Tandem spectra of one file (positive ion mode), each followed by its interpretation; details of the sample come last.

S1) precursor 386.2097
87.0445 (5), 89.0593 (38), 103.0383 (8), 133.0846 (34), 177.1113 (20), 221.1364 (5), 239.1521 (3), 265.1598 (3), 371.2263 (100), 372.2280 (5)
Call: Probably not a sample metabolite as such: magnesium adduct ion, MgC13H34N2O9+. A better scan would help confirm this. tR 149 s.

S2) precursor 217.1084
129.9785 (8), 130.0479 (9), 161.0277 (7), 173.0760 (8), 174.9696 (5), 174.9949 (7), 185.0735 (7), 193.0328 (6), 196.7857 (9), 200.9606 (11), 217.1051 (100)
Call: Ion formula probably C10H17O5+. A better scan would help confirm this. tR 135 s.

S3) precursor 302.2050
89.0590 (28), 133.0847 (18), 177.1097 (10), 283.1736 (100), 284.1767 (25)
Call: Probably not a sample metabolite as such: magnesium adduct ion, MgC16H31O2Na+. tR 127 s.

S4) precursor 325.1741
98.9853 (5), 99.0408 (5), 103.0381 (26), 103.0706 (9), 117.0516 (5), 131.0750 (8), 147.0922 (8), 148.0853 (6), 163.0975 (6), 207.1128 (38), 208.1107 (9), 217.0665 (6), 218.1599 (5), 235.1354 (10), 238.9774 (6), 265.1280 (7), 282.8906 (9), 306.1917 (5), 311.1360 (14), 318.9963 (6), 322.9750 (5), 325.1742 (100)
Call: Ion formula probably C16H25N2O5+. A better scan would help confirm this. tR 130 s.

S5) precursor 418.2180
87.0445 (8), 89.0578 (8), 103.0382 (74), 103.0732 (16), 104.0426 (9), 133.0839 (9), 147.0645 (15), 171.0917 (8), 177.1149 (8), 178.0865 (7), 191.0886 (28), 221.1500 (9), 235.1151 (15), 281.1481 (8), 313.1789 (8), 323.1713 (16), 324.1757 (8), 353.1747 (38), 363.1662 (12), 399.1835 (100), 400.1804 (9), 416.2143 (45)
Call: By mass alone: 103.0382 C4H7O3+, 87.0445 C4H7O2+. No confident formula. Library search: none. tR 152 s.

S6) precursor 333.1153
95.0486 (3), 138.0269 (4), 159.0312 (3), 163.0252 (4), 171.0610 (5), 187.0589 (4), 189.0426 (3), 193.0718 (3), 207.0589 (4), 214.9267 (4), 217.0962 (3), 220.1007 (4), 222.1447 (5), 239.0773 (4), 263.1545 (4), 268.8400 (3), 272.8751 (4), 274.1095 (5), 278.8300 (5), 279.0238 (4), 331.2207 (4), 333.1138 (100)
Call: Ion formula probably C12H22NaO9+. A better scan would help confirm this. tR 128 s.

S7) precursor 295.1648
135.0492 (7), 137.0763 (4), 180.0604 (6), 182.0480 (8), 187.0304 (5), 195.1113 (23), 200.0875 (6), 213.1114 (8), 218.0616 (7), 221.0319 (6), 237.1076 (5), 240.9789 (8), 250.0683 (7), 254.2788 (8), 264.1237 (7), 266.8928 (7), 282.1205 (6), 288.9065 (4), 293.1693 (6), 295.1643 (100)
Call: Ion formula probably C15H23N2O4+. A better scan would help confirm this. tR 133 s.

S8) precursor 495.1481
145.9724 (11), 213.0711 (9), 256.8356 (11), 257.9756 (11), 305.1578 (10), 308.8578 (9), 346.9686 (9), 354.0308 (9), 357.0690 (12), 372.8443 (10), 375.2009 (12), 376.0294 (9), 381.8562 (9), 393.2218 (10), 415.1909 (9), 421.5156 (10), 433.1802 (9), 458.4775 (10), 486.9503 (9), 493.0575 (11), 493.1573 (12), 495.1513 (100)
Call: Ion formula probably C19H28KN4O9+. Another ion of the same compound would help confirm this. tR 136 s.

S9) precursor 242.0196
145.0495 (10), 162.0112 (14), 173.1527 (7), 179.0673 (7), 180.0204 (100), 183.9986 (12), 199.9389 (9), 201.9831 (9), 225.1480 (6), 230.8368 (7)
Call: Ion formula probably C10H9ClNO4+. A better scan would help confirm this. tR 121 s.
Fragment ions: 162.0112: C9H5ClN+ | 180.0204: C9H7ClNO+
Ranked candidates for C10H8ClNO4 [M+H]+: 2-(5-chloro-3-hydroxy-2-oxo-1H-indol-3-yl)acetic acid, O=C(O)CC1(O)C(=O)Nc2ccc(Cl)cc21: 10% | 2-(7-chloro-3-hydroxy-2-oxo-1H-indol-3-yl)acetic acid, O=C(O)CC1(O)C(=O)Nc2c(Cl)cccc21: 6% | 2-(6-chloro-3-hydroxy-2-oxo-1H-indol-3-yl)acetic acid, O=C(O)CC1(O)C(=O)Nc2cc(Cl)ccc21: 3% | other: 81%

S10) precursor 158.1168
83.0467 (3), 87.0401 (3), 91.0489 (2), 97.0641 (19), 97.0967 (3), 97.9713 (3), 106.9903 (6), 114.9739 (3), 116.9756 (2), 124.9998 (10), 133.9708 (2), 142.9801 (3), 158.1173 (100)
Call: The ion is C8H16NO2+. A better scan would help confirm this. tR 134 s.

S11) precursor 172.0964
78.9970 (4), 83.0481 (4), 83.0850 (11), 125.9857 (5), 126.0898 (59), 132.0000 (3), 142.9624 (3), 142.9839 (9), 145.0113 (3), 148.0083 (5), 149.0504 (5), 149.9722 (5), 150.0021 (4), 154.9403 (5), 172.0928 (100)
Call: Neutral losses: CH2O2 to 126.0898. By mass alone: 83.0850 C6H11+. No confident formula. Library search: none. tR 133 s.

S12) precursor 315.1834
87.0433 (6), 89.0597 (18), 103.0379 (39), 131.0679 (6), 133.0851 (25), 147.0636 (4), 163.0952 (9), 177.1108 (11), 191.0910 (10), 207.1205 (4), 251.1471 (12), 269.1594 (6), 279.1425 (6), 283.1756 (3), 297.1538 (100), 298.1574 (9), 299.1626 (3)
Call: Probably not a sample metabolite as such: magnesium adduct ion, MgC15H31O3S+. tR 128 s.

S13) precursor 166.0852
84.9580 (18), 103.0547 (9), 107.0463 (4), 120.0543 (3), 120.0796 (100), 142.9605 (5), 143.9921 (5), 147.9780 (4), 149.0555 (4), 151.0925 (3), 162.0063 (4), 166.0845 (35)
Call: Ion formula probably C9H12NO2+. A better scan would help confirm this. tR 37 s.
Fragment ions: 103.0547: C8H7+ | 120.0796: C8H10N+ | 166.0845: C9H12NO2+ precursor
Ranked candidates: Cinnamic acid, O=C(O)C=Cc1ccccc1 as [M+NH4]+: 22% | Phenylalanine, NC(Cc1ccccc1)C(=O)O as [M+H]+: 10% | other: 68%

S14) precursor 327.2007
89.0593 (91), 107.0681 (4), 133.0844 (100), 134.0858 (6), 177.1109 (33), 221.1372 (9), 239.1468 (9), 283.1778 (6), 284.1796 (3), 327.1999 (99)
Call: The ion is C14H31O8+. Likely class: Organooxygen compounds. A better scan would help confirm this. tR 140 s.
Fragment ions: 89.0593: C4H9O2+ | 177.1109: C8H17O4+ | 221.1372: C10H21O5+ | 327.1999: C14H31O8+ precursor

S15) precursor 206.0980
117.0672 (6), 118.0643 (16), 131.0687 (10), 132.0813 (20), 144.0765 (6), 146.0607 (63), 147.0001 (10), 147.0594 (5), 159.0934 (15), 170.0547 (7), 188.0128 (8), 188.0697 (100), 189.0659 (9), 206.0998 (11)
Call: By mass alone: 118.0643 C8H8N+. No confident formula. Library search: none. tR 88 s.

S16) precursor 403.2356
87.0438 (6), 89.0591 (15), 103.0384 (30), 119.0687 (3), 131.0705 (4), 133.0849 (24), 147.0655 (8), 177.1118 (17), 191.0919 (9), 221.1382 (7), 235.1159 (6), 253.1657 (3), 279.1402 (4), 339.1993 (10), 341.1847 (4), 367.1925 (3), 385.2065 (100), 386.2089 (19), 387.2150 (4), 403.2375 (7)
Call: Probably not a sample metabolite as such: magnesium adduct ion, MgC14H36N4O6Na+. tR 150 s.

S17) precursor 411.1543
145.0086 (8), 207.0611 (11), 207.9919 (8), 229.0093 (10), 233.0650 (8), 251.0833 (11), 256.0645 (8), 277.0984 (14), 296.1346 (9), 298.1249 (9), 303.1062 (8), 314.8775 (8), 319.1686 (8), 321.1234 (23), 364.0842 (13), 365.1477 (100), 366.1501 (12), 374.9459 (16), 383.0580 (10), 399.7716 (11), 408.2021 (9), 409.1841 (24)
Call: Ion C22H23N2O6+, likely [M+H]+ of C22H22N2O6; structure open. A better scan would help confirm this. tR 139 s.
Fragment ions: 207.0611: C6H11N2O6+ | 321.1234: C19H17N2O3+ | 365.1477: C21H21N2O4+
Ranked candidates for C22H22N2O6 [M+H]+: COc1cccc(C2NC(Cc3ccccc3)(C(=O)O)C3C(=O)N(C)C(=O)C23)c1O: 14% | CCC1(C(=O)O)NC(c2cccc(OC)c2O)C2C(=O)N(c3ccccc3)C(=O)C21: 13% | COc1cccc(C2NC(C)(C(=O)O)C3C(=O)N(Cc4ccccc4)C(=O)C23)c1O: 3% | COc1ccc(C2NC(C)(C(=O)O)C3C(=O)N(Cc4ccccc4)C(=O)C23)c(O)c1: 3% | other: 67%

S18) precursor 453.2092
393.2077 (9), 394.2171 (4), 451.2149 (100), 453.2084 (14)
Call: The ion is C18H38KO10+. Another ion of the same compound would help confirm this. Some main peaks are unassigned, so the spectrum may be mixed. tR 156 s.

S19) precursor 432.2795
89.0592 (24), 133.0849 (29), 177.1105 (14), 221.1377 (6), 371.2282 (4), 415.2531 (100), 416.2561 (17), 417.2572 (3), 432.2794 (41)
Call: [M+NH4]+ of C18H38O10, probably Nonaethylene glycol, OCCOCCOCCOCCOCCOCCOCCOCCOCCO. Likely class: Organooxygen compounds. tR 156 s.
Fragment ions: 89.0592: C4H9O2+ | 133.0849: C6H13O3+ | 221.1377: C10H21O5+ | 415.2531: C18H39O10+ | 432.2794: C18H42NO10+ precursor
Ranked candidates for C18H38O10 [M+NH4]+: Nonaethylene glycol, OCCOCCOCCOCCOCCOCCOCCOCCOCCO: 87% | other: 13%

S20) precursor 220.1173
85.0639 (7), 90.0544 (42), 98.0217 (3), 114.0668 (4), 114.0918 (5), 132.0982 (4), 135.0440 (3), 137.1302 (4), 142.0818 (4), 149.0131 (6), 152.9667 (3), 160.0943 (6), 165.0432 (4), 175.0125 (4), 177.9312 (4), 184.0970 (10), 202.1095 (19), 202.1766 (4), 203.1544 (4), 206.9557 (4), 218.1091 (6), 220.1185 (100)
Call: Ion C9H18NO5+, likely [M+H]+ of C9H17NO5; structure open. tR 49 s.
Fragment ions: 85.0639: C5H9O+ | 90.0544: C3H8NO2+ | 114.0918: C6H12NO+ | 135.0440: C8H7O2+ | 184.0970: C9H14NO3+ | 220.1185: C9H18NO5+ precursor
Ranked candidates for C9H17NO5 [M+H]+: pantothenic acid, CC(C)(CO)C(O)C(=O)NCCC(=O)O: 44% | other: 56%

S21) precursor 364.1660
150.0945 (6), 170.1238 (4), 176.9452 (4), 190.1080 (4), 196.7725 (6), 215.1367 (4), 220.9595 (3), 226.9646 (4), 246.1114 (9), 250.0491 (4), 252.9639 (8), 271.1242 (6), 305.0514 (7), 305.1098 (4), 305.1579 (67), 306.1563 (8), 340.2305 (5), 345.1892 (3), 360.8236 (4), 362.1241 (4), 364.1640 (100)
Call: The ion is C21H22N3O3+. A better scan would help confirm this. tR 142 s.

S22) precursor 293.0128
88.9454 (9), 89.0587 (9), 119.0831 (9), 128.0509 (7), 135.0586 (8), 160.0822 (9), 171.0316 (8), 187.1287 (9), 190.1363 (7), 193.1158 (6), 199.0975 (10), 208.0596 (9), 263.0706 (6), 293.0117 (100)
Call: Ion formula probably C9H10N4NaO2S2+. Another ion of the same compound would help confirm this. tR 147 s.

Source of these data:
Species: Homo sapiens
Acquired on: maXis
Study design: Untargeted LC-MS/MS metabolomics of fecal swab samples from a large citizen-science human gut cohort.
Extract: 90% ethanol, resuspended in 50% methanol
Clinical group: healthy
Material: feces
Data set: AmericanGut3K dataset
Tags: Fecal
